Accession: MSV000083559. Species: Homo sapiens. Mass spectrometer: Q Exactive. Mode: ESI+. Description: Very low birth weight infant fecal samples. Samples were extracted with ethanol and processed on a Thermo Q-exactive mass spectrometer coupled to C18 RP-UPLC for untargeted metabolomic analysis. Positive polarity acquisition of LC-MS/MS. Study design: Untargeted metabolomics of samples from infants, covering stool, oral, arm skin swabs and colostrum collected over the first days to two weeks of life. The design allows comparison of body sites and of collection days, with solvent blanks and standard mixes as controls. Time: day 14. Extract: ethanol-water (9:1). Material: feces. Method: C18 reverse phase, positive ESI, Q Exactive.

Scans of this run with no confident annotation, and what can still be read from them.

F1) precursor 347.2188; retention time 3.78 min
strong (>30%): 57.070 [C4H9+] 67.055 [C5H7+] 69.070 [C5H9+] 71.086 [C5H11+] 81.070 [C6H9+] 83.086 [C6H11+] 93.070 [C7H9+] 95.086 [C7H11+] 97.101 [C7H13+] 107.086 [C8H11+] 109.101 [C8H13+] 119.086 [C9H11+] 121.101 [C9H13+] 123.117 [C9H15+] 125.096 [C8H13O+] 135.117 [C10H15+] 137.096 [C9H13O+] 175.097 [C8H15O4+] 197.190 [C13H25O+] 265.216 [C17H29O2+ loss of C2H3NaO2] 293.211 [C18H29O3+ loss of CH3NaO] 313.237
Annotation?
Ion C19H32NaO4+, likely [M+Na]+ of C19H32O4; structure open. This scan alone may not settle the call. Confidence 0.74.

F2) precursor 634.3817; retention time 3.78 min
strong (>30%): 97.101 [C7H13+] 125.096 [C8H13O+] 189.112 [C9H17O4+] 227.128 [C12H19O4+] 241.144 [C13H21O4+] 411.238 [C22H35O7+] 429.248 [C22H37O8+]
medium (5-30%): 55.055 [C4H7+] 67.055 [C5H7+] 81.070 [C6H9+] 83.086 [C6H11+] 93.070 [C7H9+] 107.086 [C8H11+] 121.102 [C9H13+] 139.112 [C9H15O+] 153.091 [C9H13O2+] 171.102 [C9H15O3+] 203.128 [C10H19O4+] 228.132 397.223 [C21H33O7+] 415.234 [C21H35O8+] 430.254
What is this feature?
Tentative composition C31H56NO12+.

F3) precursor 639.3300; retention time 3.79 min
strong (>30%): 81.070 [C6H9+] 89.060 [C4H9O2+] 93.070 [C7H9+] 95.085 [C7H11+] 97.101 [C7H13+] 107.086 [C8H11+] 109.102 [C8H13+] 121.101 [C9H13+] 125.096 [C8H13O+] 151.076 [C9H11O2+] 165.091 [C10H13O2+] 211.095 [C9H16NaO4+] 227.129 [C12H19O4+] 451.231 639.334 [C31H52NaO12+ (precursor)]
medium (5-30%): 55.055 [C4H7+] 69.070 [C5H9+] 83.050 [C5H7O+] 83.086 [C6H11+] 99.044 [C5H7O2+] 109.065 [C7H9O+] 133.086 [C6H13O3+]
What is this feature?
Tentative composition C31H52NaO12+.

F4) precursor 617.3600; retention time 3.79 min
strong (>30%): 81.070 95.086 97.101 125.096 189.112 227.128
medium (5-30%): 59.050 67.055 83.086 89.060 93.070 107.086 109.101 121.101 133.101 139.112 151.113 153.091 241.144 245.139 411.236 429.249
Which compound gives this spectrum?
Low-mass fragments fit 151.113 C10H15O+, 133.101 C10H13+, 121.101 C9H13+, 109.101 C8H13+, 107.086 C8H11+, 97.101 C7H13+, 95.086 C7H11+, 93.070 C7H9+, 89.060 C4H9O2+, 83.086 C6H11+, 81.070 C6H9+, 67.055 C5H7+, 59.050 C3H7O+. Commonly read as 89.060 (polyethylene glycol unit), though other structures fit. Ranked ion formulas (unconfirmed): C35H54O7P+ 0.17. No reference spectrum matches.

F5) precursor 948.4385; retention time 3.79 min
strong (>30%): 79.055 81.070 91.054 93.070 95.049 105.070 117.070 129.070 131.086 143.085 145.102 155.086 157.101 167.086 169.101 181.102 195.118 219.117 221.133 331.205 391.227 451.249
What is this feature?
Low-mass fragments fit 169.101 C13H13+, 157.101 C12H13+, 155.086 C12H11+, 145.102 C11H13+, 143.085 C11H11+, 131.086 C10H11+, 129.070 C10H9+, 117.070 C9H9+, 105.070 C8H9+, 93.070 C7H9+, 91.054 C7H7+, 81.070 C6H9+, 79.055 C6H7+. Commonly read as 91.054 (benzyl or tropylium), though other structures fit. No formula scored well. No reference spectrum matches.

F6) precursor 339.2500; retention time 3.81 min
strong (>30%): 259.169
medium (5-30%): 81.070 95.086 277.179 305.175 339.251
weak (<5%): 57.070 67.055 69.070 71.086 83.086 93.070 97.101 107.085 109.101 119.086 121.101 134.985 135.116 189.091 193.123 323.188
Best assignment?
Tentative composition C18H36NaO4+. This ion alone may not settle the call.

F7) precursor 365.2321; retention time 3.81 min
strong (>30%): 193.122 [C12H17O2+] 365.232 [C19H34NaO5+ (precursor)]
medium (5-30%): 67.055 [C5H7+] 71.086 [C5H11+] 81.070 [C6H9+] 95.086 [C7H11+] 97.101 [C7H13+] 99.080 [C6H11O+] 107.085 [C8H11+] 109.101 [C8H13+] 139.112 [C9H15O+] 149.060 [C9H9O2+] 165.091 [C10H13O2+] 177.089 [C9H14NaO2+] 194.126 195.100 [C9H16NaO3+] 197.190 [C13H25O+] 211.094 [C9H16NaO4+] 237.110 [C11H18NaO4+] 249.110 [C12H18NaO4+] 291.195 321.203 [C17H30NaO4+ loss of C2H4O]
What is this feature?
Tentative composition C19H34NaO5+. This ion alone may not settle the call. Confidence 0.60.

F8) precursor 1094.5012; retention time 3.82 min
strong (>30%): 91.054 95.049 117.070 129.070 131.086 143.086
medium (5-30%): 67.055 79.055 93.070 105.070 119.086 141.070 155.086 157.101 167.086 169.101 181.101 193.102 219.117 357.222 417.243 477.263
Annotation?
Low-mass fragments fit 169.101 C13H13+, 157.101 C12H13+, 155.086 C12H11+, 143.086 C11H11+, 141.070 C11H9+, 131.086 C10H11+, 129.070 C10H9+, 119.086 C9H11+, 117.070 C9H9+, 105.070 C8H9+, 93.070 C7H9+, 91.054 C7H7+, 79.055 C6H7+, 67.055 C5H7+. Commonly read as 91.054 (benzyl or tropylium), though other structures fit. No formula scored well. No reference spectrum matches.

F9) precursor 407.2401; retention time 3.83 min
strong (>30%): 201.149 [C11H21O3+] 245.138 [C12H21O5+] 407.240 [C21H36NaO6+ (precursor)]
medium (5-30%): 57.070 [C4H9+] 67.055 [C5H7+] 83.086 [C6H11+] 97.101 [C7H13+] 107.086 [C8H11+] 109.101 [C8H13+] 125.096 [C8H13O+] 127.112 [C8H15O+] 145.122 [C8H17O2+] 171.102 [C9H15O3+] 189.112 [C9H17O4+] 197.190 [C13H25O+] 202.152 227.128 [C12H19O4+] 228.132 246.142 371.243 [C20H35O6+ loss of CHNa] 372.247
weak (<5%): 57.034 [C3H5O+]
Best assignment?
Tentative composition C21H36NaO6+. This ion alone may not settle the call. Confidence 0.56.

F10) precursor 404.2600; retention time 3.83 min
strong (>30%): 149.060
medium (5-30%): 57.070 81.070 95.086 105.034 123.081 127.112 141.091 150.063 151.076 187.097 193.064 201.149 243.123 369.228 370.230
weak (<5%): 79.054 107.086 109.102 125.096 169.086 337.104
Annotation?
Low-mass fragments fit 95.086 C7H11+, 81.070 C6H9+, 57.070 C4H9+. No formula scored well. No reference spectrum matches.

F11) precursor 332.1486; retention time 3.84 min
strong (>30%): 149.060 [C9H9O2+]
medium (5-30%): 105.034 [C7H5O+] 150.063
Which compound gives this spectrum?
[M+NH4]+ of C18H18O5; best candidate, uncertain: Diethylene glycol dibenzoate, O=C(OCCOCCOC(=O)c1ccccc1)c1ccccc1. Confidence 0.70.
Candidates for C18H18O5 [M+NH4]+, with the chance of each: Diethylene glycol dibenzoate, O=C(OCCOCCOC(=O)c1ccccc1)c1ccccc1 (70%); none of these (30%)

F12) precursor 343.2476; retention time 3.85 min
strong (>30%): 105.034 [C7H5O+] 149.060 [C9H9O2+]
medium (5-30%): 57.070 [C4H9+] 95.049 [C6H7O+] 106.037 150.063 163.076 [C10H11O2+] 265.018 283.026
weak (<5%): 67.055 81.070 97.101 109.101 125.096 [C8H13O+] 127.112 139.075 [C8H11O2+] 150.984 212.985 220.990 239.001 267.017 343.249 [C19H35O5+ (precursor)]
Annotation?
Ion C19H35O5+, likely [M+H]+ of C19H34O5; structure open. This scan alone may not settle the call. Confidence 0.70.

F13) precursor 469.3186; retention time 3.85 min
strong (>30%): 83.086 [C6H11+] 95.086 [C7H11+] 123.081 [C8H11O+] 126.128 163.076 [C10H11O2+] 415.284 433.295 451.307 [C23H47O6S+ loss of H2O]
medium (5-30%): 67.055 [C5H7+] 69.070 [C5H9+] 71.086 [C5H11+] 81.070 [C6H9+] 89.060 [C4H9O2+] 93.070 [C7H9+] 97.101 [C7H13+] 109.101 [C8H13+] 111.080 [C7H11O+] 125.096 [C8H13O+] 175.097 [C8H15O4+] 198.149 387.290 434.299
Which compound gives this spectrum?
Ion C23H49O7S+, likely [M+H]+ of C23H48O7S; structure open. This scan alone may not settle the call. Confidence 0.70.
Candidates for C23H48O7S [M+H]+, with the chance of each: OCCOCCOCCOCCOCCOCCOCCCCCCCCCCCS (30%); CCCCCCCCCCC(S)OCCOCCOCCOCCOCCOCCO (3%); none of these (67%)

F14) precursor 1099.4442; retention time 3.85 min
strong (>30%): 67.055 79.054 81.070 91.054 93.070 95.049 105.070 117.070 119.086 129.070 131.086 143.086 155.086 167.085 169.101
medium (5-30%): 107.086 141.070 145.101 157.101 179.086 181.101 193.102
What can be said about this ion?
Low-mass fragments fit 169.101 C13H13+, 157.101 C12H13+, 155.086 C12H11+, 145.101 C11H13+, 143.086 C11H11+, 141.070 C11H9+, 131.086 C10H11+, 129.070 C10H9+, 119.086 C9H11+, 117.070 C9H9+, 107.086 C8H11+, 105.070 C8H9+, 93.070 C7H9+, 91.054 C7H7+, 81.070 C6H9+, 79.054 C6H7+, 67.055 C5H7+. Commonly read as 91.054 (benzyl or tropylium), though other structures fit. No formula scored well. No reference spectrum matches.

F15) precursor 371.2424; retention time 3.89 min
strong (>30%): 57.070 [C4H9+] 85.029 [C4H5O2+] 97.101 [C7H13+] 125.096 [C8H13O+] 127.112 [C8H15O+] 189.112 [C9H17O4+] 371.242 [C20H35O6+ (precursor)]
medium (5-30%): 55.055 [C4H7+] 60.081 67.055 [C5H7+] 79.055 [C6H7+] 81.070 [C6H9+] 83.086 [C6H11+] 93.070 [C7H9+] 107.086 [C8H11+] 109.101 [C8H13+] 126.100 135.081 [C9H11O+] 153.091 [C9H13O2+] 171.102 [C9H15O3+] 227.128 [C12H19O4+] 313.237 [C18H33O4+ loss of C2H2O2]
Best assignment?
Tentative composition C20H35O6+. Confidence 0.88.

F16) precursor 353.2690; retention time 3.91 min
strong (>30%): 67.055 [C5H7+] 81.070 [C6H9+] 93.070 [C7H9+] 95.086 [C7H11+] 107.086 [C8H11+] 109.101 [C8H13+] 121.101 [C9H13+] 135.117 [C10H15+] 149.133 [C11H17+] 243.211 [C18H27+] 261.221 [C18H29O+ loss of C3H8O3]
medium (5-30%): 79.055 [C6H7+] 123.117 [C9H15+] 131.086 [C10H11+] 145.101 [C11H13+] 147.117 [C11H15+] 159.117 [C12H15+] 161.133 [C12H17+] 163.148 [C12H19+] 173.133 [C13H17+] 187.148 [C14H19+] 262.225
Identity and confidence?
Tentatively the lipid MG 18:3 (C21H36O4, [M+H]+). Confidence 0.57.

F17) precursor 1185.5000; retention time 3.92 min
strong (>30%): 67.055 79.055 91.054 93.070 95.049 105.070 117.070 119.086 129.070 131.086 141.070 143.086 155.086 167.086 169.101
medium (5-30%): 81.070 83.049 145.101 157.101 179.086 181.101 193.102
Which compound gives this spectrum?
Low-mass fragments fit 169.101 C13H13+, 157.101 C12H13+, 155.086 C12H11+, 145.101 C11H13+, 143.086 C11H11+, 141.070 C11H9+, 131.086 C10H11+, 129.070 C10H9+, 119.086 C9H11+, 117.070 C9H9+, 105.070 C8H9+, 93.070 C7H9+, 91.054 C7H7+, 81.070 C6H9+, 79.055 C6H7+, 67.055 C5H7+. Commonly read as 91.054 (benzyl or tropylium), though other structures fit. No formula scored well. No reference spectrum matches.

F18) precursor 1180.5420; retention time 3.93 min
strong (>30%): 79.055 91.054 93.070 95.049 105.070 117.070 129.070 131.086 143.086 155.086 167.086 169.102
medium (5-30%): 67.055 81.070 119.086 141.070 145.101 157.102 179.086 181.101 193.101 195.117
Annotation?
Low-mass fragments fit 169.102 C13H13+, 157.102 C12H13+, 155.086 C12H11+, 145.101 C11H13+, 143.086 C11H11+, 141.070 C11H9+, 131.086 C10H11+, 129.070 C10H9+, 119.086 C9H11+, 117.070 C9H9+, 105.070 C8H9+, 93.070 C7H9+, 91.054 C7H7+, 81.070 C6H9+, 79.055 C6H7+, 67.055 C5H7+. Commonly read as 91.054 (benzyl or tropylium), though other structures fit. No formula scored well. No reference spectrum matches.

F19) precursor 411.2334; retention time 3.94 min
strong (>30%): 411.235 [C20H36NaO7+ (precursor)]
medium (5-30%): 57.070 [C4H9+] 69.070 [C5H9+] 71.086 [C5H11+] 81.070 [C6H9+] 83.086 [C6H11+] 89.060 [C4H9O2+] 93.070 [C7H9+] 95.086 [C7H11+] 97.101 [C7H13+] 99.044 [C5H7O2+] 107.085 [C8H11+] 109.102 [C8H13+] 111.117 [C8H15+] 121.101 [C9H13+] 195.123 [C8H19O5+] 223.134 [C13H19O3+] 245.047 353.176 371.189 375.253 389.199
Annotation?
Tentative composition C20H36NaO7+. This scan alone may not settle the call. Confidence 0.58.

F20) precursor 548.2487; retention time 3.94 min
strong (>30%): 149.060 [C9H9O2+]
medium (5-30%): 57.071 [C4H9+] 59.050 [C3H7O+] 67.055 [C5H7+] 71.086 [C5H11+] 81.070 [C6H9+] 83.086 [C6H11+] 89.060 [C4H9O2+] 93.070 [C7H9+] 95.086 [C7H11+] 97.102 [C7H13+] 105.034 [C7H5O+] 107.086 [C8H11+] 109.101 [C8H13+] 121.102 [C9H13+] 125.096 [C8H13O+] 150.064 163.076 [C10H11O2+] 193.086 [C11H13O3+] 227.128 [C12H19O4+] 492.405 493.408
Best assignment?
Tentative composition C28H38NO10+. Confidence 0.57.
Candidates for C28H34O10 [M+NH4]+, with the chance of each: bis[2-(2-benzoyloxyethoxy)ethyl] hexanedioate, O=C(CCCCC(=O)OCCOCCOC(=O)c1ccccc1)OCCOCCOC(=O)c1ccccc1 (30%); none of these (70%)

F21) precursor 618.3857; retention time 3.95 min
strong (>30%): 89.060 [C4H9O2+] 97.101 [C7H13+] 125.096 [C8H13O+] 189.112 [C9H17O4+] 227.128 [C12H19O4+] 413.253 [C22H37O7+]
medium (5-30%): 67.055 [C5H7+] 81.070 [C6H9+] 83.086 [C6H11+] 93.070 [C7H9+] 95.086 [C7H11+] 107.086 [C8H11+] 109.101 [C8H13+] 121.101 [C9H13+] 123.117 [C9H15+] 133.087 [C6H13O3+] 133.102 [C10H13+] 135.081 [C9H11O+] 151.112 [C10H15O+] 171.102 [C9H15O3+] 397.223 [C21H33O7+] 415.233 [C21H35O8+]
What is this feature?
Tentative composition C31H56NO11+.

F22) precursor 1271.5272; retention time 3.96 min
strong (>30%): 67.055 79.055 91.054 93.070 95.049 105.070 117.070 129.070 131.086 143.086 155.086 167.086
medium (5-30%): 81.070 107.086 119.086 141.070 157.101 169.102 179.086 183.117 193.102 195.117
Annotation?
Low-mass fragments fit 169.102 C13H13+, 157.101 C12H13+, 155.086 C12H11+, 143.086 C11H11+, 141.070 C11H9+, 131.086 C10H11+, 129.070 C10H9+, 119.086 C9H11+, 117.070 C9H9+, 107.086 C8H11+, 105.070 C8H9+, 93.070 C7H9+, 91.054 C7H7+, 81.070 C6H9+, 79.055 C6H7+, 67.055 C5H7+. Commonly read as 91.054 (benzyl or tropylium), though other structures fit. No formula scored well. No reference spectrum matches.
